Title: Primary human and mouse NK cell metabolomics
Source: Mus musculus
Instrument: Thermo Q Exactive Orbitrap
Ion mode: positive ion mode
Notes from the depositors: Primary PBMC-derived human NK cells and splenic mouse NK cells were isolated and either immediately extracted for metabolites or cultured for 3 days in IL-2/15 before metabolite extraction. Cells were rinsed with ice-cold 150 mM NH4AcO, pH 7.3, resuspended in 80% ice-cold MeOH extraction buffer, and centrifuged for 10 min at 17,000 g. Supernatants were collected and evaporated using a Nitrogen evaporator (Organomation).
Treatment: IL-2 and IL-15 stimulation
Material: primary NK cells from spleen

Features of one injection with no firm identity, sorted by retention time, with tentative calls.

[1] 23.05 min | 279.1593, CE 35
+++, 30-100% at m/z 149.0237 [C8H5O3+].
++, 5-30% at m/z 233.0679 / 245.2228.
+, 0-5% at m/z 166.9305.
-> Ion C16H23O4+, likely [M+H]+ of C16H22O4; structure open. Class: Benzene and substituted derivatives. (p = 0.71).
Candidates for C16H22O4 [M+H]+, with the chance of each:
Dibutyl phthalate, CCCCOC(=O)c1ccccc1C(=O)OCCCC (30%)
Diisobutyl phthalate, CC(C)COC(=O)c1ccccc1C(=O)OCC(C)C (8%)
Octyl hydrogen phthalate, CCCCCCCCOC(=O)c1ccccc1C(=O)O (5%)
MEHP, CCCCC(CC)COC(=O)c1ccccc1C(=O)O (5%)
other (52%)

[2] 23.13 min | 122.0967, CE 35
+++, 30-100% at m/z 122.0969 [C8H12N+ precursor].
+, 0-5% at m/z 79.0549 [C6H7+] / 107.0736.
-> Ion formula probably C8H12N+. Possibly formed in the source. (p = 0.80)

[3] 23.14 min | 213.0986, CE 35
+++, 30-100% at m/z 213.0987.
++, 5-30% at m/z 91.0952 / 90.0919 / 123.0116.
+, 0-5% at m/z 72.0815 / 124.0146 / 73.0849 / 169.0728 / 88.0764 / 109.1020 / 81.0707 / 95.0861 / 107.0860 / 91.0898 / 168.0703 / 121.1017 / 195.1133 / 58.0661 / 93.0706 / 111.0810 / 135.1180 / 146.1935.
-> The ion is C7H18NO4S+. Class: Organic sulfonic acids and derivatives. What was isolated is the M+1 isotope of that ion. (p = 0.96)

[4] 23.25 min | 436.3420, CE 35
+++, 30-100% at m/z 149.0236 [C8H5O3+].
++, 5-30% at m/z 71.0864 [C5H11+].
+, 0-5% at m/z 167.0350 [C8H7O4+] / 57.0709 [C4H9+].
-> Ion C26H46NO4+, likely [M+NH4]+ of C26H42O4; structure open. Class: Benzene and substituted derivatives. (p = 0.93).
Candidates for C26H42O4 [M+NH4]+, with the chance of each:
Dinonyl phthalate, CCCCCCCCCOC(=O)c1ccccc1C(=O)OCCCCCCCCC (11%)
Octyl decyl phthalate, CCCCCCCCCCOC(=O)c1ccccc1C(=O)OCCCCCCCC (5%)
1-O-heptyl 2-O-undecyl benzene-1,2-dicarboxylate, CCCCCCCCCCCOC(=O)c1ccccc1C(=O)OCCCCCCC (4%)
bis(2-ethylheptyl) benzene-1,2-dicarboxylate, CCCCCC(CC)COC(=O)c1ccccc1C(=O)OCC(CC)CCCCC (3%)
other (77%)

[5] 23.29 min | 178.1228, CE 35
+++, 30-100% at m/z 178.1230 [C11H16NO+ precursor].
++, 5-30% at m/z 135.1048 / 88.0223.
+, 0-5% at m/z 121.0890 / 150.0266 / 160.1118 [C11H14N+] / 136.1129 [C9H14N+] / 97.9136 / 82.1121 / 161.0601 / 159.0830.
-> Ion formula probably C11H16NO+. (p = 0.74).
Candidates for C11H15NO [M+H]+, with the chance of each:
CC(=O)c1c(C)c(C)c2n1CCC2 (20%)
N-(2,4,6-trimethylphenyl)acetamide, CC(=O)Nc1c(C)cc(C)cc1C (9%)
CC(=O)c1c(C)c(C)n2c1CCC2 (8%)
other (63%)

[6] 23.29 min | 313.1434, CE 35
+++, 30-100% at m/z 91.0549 [C7H7+] / 149.0236 [C8H5O3+].
++, 5-30% at m/z 193.1340.
+, 0-5% at m/z 165.1397.
-> [M+H]+ of C19H20O4; probably Benzyl butyl phthalate, CCCCOC(=O)c1ccccc1C(=O)OCc1ccccc1 or a near isomer. (p = 0.86).
Candidates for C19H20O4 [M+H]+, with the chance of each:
Benzyl butyl phthalate, CCCCOC(=O)c1ccccc1C(=O)OCc1ccccc1 (86%)
other (14%)

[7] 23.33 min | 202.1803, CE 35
+++, 30-100% at m/z 202.1804 [C11H24NO2+ precursor] / 102.0919 [C5H12NO+].
++, 5-30% at m/z 62.0609 [C2H8NO+].
+, 0-5% at m/z 123.1170 [C9H15+] / 146.1176 [C7H16NO2+] / 85.0656 / 84.0817 / 167.9764 / 167.1063 / 146.9699.
-> [M+H]+ of C11H23NO2, probably 4-Hydroxy-1-(2-hydroxyethyl)-2,2,6,6-tetramethylpiperidine, CC1(C)CC(O)CC(C)(C)N1CCO. Class: Piperidines. (p = 0.78).
Candidates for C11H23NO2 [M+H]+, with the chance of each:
4-Hydroxy-1-(2-hydroxyethyl)-2,2,6,6-tetramethylpiperidine, CC1(C)CC(O)CC(C)(C)N1CCO (78%)
1-(2-hydroxyethyl)-2,2,5,6-tetramethylpiperidin-4-ol, CC1C(O)CC(C)(C)N(CCO)C1C (4%)
1-(2-hydroxyethyl)-2,2,5,5-tetramethylpiperidin-4-ol, CC1(C)CN(CCO)C(C)(C)CC1O (4%)
other (14%)

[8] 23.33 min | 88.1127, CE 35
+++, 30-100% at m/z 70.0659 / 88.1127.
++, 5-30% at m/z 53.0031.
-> The ion is C5H14N+. The spectrum may be mixed.

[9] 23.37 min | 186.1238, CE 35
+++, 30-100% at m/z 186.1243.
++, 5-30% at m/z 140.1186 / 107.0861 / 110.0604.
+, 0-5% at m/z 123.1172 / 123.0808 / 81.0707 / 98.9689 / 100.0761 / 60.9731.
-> Precursor loses CH2O2 to 140.1186. Formula candidates: C8H16N3O2+ (72% of fragment height). The first would be C8H15N3O2 as [M+H]+. Under C8H16N3O2+: fragment formulas: 140.1186 C7H14N3+, 110.0604 C6H8NO+, 100.0761 C5H10NO+, 81.0707 C6H9+. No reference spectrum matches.

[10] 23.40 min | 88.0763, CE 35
+++, 30-100% at m/z 88.0763 [C4H10NO+ precursor] / 70.0659 [C4H8N+].
+, 0-5% at m/z 53.0032 / 65.9573.
-> Ion C4H10NO+, likely [M+H]+ of C4H9NO; structure open. (p = 0.78) The spectrum may be mixed.
Candidates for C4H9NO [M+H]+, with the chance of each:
2-(1-Aziridinyl)ethanol, OCCN1CC1 (28%)
(1-methylaziridin-2-yl)methanol, CN1CC1CO (7%)
1-(methylamino)prop-2-en-1-ol, C=CC(O)NC (6%)
other (59%)

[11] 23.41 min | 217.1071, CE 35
+++, 30-100% at m/z 155.0706 [C8H11O3+] / 111.0445 [C6H7O2+] / 173.0811 [C8H13O4+].
++, 5-30% at m/z 101.0605 [C5H9O2+] / 83.0501 [C5H7O+] / 129.0557 [C6H9O3+] / 217.1082 [C10H17O5+ precursor] / 55.0552 [C4H7+] / 69.0707 [C5H9+] / 127.0757 [C7H11O2+] / 99.8754.
-> Tentatively Lactone G (AA-DEG), O=C1CCCCC(=O)OCCOCCO1 or a related isomer (C10H16O5, [M+H]+). (p = 0.61).
Candidates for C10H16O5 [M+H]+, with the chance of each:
Lactone G (AA-DEG), O=C1CCCCC(=O)OCCOCCO1 (30%)
other (70%)

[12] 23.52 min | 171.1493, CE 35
+++, 30-100% at m/z 125.1077 [C7H13N2+] / 89.0716 [C3H9N2O+] / 171.1495 [C9H19N2O+ precursor] / 72.0452 [C3H6NO+].
++, 5-30% at m/z 83.0863 [C6H11+] / 143.1183 [C7H15N2O+] / 111.0805 [C7H11O+] / 126.0915 [C7H12NO+].
+, 0-5% at m/z 142.0864 / 114.0918 / 72.0813 / 154.0859 / 100.1120 / 93.0703 / 111.0442 / 112.0764.
-> Ion C9H19N2O+, likely [M+H]+ of C9H18N2O; structure open. (p = 0.85)

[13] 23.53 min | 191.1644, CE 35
+++, 30-100% at m/z 73.0656 [C4H9O+] / 101.0603 [C5H9O2+] / 59.0500 [C3H7O+].
++, 5-30% at m/z 108.9052 / 57.0709 [C4H9+] / 90.9701.
-> Ion C10H23O3+, likely [M+H]+ of C10H22O3; structure open. Class: Organooxygen compounds. (p = 0.82)

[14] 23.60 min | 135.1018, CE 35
+++, 30-100% at m/z 73.0656 [C4H9O+].
++, 5-30% at m/z 89.0604 [C4H9O2+] / 87.0563.
+, 0-5% at m/z 117.0670 / 107.0869 / 69.0708 / 91.0762 / 73.9169.
-> Tentatively 2-(2-Ethoxyethoxy)ethanol, CCOCCOCCO or a related isomer (C6H14O3, [M+H]+). Class: Organooxygen compounds. (p = 0.52).
Candidates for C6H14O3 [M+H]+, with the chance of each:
2-(2-Ethoxyethoxy)ethanol, CCOCCOCCO (47%)
other (53%)

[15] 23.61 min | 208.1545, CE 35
+++, 30-100% at m/z 101.0603 [C5H9O2+] / 73.0655 [C4H9O+] / 59.0500 [C3H7O+].
++, 5-30% at m/z 208.1555 [C9H22NO4+ precursor] / 146.1181 / 116.9624 / 101.9574.
-> Ion formula probably C9H22NO4+. (p = 0.65)

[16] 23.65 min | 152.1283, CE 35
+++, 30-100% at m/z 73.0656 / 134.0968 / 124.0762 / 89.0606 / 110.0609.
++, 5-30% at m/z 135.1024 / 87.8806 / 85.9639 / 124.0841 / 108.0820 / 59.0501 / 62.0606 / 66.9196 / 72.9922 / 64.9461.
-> Tentatively 2-(2-Ethoxyethoxy)ethanol, CCOCCOCCO or a related isomer (C6H14O3, [M+NH4]+).

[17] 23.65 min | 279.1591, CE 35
+++, 30-100% at m/z 149.0237 [C8H5O3+].
+, 0-5% at m/z 57.0710 / 129.9771 / 105.0381.
-> Ion C16H23O4+, likely [M+H]+ of C16H22O4; structure open. Class: Benzene and substituted derivatives. (p = 0.78).
Candidates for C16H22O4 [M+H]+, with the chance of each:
Dibutyl phthalate, CCCCOC(=O)c1ccccc1C(=O)OCCCC (30%)
Diisobutyl phthalate, CC(C)COC(=O)c1ccccc1C(=O)OCC(C)C (6%)
other (64%)

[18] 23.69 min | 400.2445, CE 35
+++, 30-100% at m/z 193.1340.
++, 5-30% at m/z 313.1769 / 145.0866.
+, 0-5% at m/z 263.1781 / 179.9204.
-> Formula candidates: C19H34N3O6+ (91% of fragment height); C17H39NO7P+ (91% of fragment height). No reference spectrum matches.

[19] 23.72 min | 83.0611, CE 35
+++, 30-100% at m/z 83.0611 [C4H7N2+ precursor].
+, 0-5% at m/z 56.0503 [C3H6N+] / 62.9710 / 60.0056.
-> Ion formula probably C4H7N2+. (p = 0.54).
Candidates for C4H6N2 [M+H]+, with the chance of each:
Fomepizole, Cc1cn[nH]c1 (41%)
other (59%)

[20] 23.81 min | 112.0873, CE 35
+++, 30-100% at m/z 95.0610 [C5H7N2+].
-> [M+H]+ of C5H9N3, probably Histamine, NCCc1c[nH]cn1. Class: Organonitrogen compounds. This scan alone may not settle the call. (p = 0.90).
Candidates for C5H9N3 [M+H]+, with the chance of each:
Histamine, NCCc1c[nH]cn1 (90%)
other (10%)

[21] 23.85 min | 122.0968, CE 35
+++, 30-100% at m/z 122.0968 [C8H12N+ precursor].
+, 0-5% at m/z 79.0549 [C6H7+] / 81.0705 [C6H9+].
-> The ion is C8H12N+. This scan alone may not settle the call. (p = 0.98)

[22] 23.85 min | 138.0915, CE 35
+++, 30-100% at m/z 138.0916 [C8H12NO+ precursor].
++, 5-30% at m/z 121.0891.
+, 0-5% at m/z 120.0812 [C8H10N+].
-> Ion C8H12NO+, likely [M+H]+ of C8H11NO; structure open. (p = 0.85)
